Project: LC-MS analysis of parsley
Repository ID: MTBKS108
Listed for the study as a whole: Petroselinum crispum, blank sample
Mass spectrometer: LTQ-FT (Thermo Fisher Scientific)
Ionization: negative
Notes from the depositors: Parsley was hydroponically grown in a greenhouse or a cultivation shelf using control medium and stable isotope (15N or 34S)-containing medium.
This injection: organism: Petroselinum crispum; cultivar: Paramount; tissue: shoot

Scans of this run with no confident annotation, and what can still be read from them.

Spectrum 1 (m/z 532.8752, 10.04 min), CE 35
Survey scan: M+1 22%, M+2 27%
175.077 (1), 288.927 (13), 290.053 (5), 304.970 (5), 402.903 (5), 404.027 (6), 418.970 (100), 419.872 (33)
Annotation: Reads as inorganic or metal-containing ion. Confidence 0.65.

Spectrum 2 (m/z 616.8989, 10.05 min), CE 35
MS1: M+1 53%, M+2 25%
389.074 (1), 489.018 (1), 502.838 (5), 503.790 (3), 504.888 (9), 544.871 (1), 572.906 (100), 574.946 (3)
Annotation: Reads as inorganic or metal-containing ion. Confidence 0.65.

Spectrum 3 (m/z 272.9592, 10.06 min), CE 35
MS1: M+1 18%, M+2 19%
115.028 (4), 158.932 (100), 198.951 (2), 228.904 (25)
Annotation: Reads as inorganic or metal-containing ion. Confidence 0.65.

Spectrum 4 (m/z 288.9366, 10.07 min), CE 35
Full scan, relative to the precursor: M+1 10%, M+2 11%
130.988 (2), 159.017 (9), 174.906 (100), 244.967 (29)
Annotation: Reads as inorganic or metal-containing ion. This scan alone may not settle the call. Confidence 0.78.

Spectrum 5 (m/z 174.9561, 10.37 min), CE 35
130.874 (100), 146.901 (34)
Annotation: Reads as inorganic or metal-containing ion. This scan alone may not settle the call. Confidence 0.78.

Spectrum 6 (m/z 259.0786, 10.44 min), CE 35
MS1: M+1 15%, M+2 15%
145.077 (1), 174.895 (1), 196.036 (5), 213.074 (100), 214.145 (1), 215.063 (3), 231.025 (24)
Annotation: Neutral losses: CH2O2 to 213.074. Ranked ion formulas (unconfirmed): C15H15O2S- (score 0.58, explains 55%).

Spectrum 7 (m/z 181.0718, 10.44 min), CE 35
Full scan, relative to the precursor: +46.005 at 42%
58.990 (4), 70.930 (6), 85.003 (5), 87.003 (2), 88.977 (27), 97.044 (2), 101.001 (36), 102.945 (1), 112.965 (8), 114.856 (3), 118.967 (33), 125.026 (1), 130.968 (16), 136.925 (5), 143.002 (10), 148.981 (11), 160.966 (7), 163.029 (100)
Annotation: Tentative composition C6H13O6-. Some main peaks are unassigned, so the spectrum may be mixed.

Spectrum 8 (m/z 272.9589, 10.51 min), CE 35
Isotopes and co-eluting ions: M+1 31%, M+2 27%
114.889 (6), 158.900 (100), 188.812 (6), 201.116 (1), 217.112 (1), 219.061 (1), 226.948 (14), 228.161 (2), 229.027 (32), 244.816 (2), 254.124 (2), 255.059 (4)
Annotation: Reads as inorganic or metal-containing ion. This scan alone may not settle the call. Confidence 0.78.

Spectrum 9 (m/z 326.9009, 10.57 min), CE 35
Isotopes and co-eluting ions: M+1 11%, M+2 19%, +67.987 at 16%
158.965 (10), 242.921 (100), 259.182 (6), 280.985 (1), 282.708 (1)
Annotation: Reads as inorganic or metal-containing ion. Confidence 0.65.

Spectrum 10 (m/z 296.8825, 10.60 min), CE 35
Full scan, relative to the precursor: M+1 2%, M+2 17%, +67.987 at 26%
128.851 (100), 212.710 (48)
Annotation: Reads as inorganic or metal-containing ion. This scan alone may not settle the call. Confidence 0.78.

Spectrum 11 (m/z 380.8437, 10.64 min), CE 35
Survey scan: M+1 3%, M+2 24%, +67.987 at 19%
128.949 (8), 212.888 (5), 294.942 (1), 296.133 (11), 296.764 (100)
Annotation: Reads as inorganic or metal-containing ion. Confidence 0.65.

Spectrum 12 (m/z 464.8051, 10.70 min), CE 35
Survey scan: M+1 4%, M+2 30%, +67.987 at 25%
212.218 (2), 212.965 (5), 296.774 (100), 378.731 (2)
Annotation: Reads as inorganic or metal-containing ion. Confidence 0.65.

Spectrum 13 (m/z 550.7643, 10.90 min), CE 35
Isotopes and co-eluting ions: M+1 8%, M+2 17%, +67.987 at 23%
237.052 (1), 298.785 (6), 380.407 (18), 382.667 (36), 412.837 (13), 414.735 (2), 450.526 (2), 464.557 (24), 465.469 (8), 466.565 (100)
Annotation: Reads as inorganic or metal-containing ion. Confidence 0.65.

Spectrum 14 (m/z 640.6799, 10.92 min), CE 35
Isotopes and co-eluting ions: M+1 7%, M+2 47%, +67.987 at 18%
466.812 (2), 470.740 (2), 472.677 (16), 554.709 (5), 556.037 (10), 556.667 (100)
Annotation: Reads as inorganic or metal-containing ion. Confidence 0.65.

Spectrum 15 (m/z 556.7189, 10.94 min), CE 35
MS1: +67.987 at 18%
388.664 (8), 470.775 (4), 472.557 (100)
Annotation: Reads as inorganic or metal-containing ion. This scan alone may not settle the call. Confidence 0.78.

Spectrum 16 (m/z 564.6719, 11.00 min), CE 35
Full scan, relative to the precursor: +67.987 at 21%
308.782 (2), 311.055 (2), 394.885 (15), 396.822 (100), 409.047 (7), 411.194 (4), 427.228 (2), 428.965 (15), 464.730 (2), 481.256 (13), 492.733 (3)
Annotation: Reads as inorganic or metal-containing ion. Confidence 0.65.

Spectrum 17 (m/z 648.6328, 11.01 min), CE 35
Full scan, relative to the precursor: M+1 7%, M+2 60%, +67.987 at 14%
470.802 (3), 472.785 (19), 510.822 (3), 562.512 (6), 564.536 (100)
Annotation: Reads as inorganic or metal-containing ion. Confidence 0.65.

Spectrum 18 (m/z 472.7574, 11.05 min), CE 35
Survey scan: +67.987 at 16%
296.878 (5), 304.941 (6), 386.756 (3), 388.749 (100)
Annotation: Reads as inorganic or metal-containing ion. Confidence 0.65.

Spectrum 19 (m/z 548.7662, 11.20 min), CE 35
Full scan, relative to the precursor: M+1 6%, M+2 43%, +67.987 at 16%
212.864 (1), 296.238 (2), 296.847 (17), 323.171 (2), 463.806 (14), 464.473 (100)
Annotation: Reads as inorganic or metal-containing ion. This scan alone may not settle the call. Confidence 0.78.
